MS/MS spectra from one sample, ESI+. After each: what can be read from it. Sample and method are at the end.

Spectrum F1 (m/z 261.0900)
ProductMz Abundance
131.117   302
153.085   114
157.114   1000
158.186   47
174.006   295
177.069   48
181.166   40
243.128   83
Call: Ion formula C8H18N2NaO4S+; adduct and structure open. A better scan would help confirm this. Some main peaks are unassigned, so the spectrum may be mixed. RT = 1.8 min

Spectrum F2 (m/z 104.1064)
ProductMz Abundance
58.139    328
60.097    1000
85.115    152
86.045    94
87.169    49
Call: Ion formula C5H14NO+; adduct and structure open. A better scan would help confirm this. Some main peaks are unassigned, so the spectrum may be mixed. RT = 1.9 min

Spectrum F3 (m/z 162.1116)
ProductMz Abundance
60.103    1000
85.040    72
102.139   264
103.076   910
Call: Ion formula probably C7H16NO3+. A better scan would help confirm this. Some main peaks are unassigned, so the spectrum may be mixed. RT = 1.9 min

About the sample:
Organism: Homo sapiens
Acquired on: LTQ Orbitrap Velos (Thermo Scientific)
Material: maternal plasma
Title: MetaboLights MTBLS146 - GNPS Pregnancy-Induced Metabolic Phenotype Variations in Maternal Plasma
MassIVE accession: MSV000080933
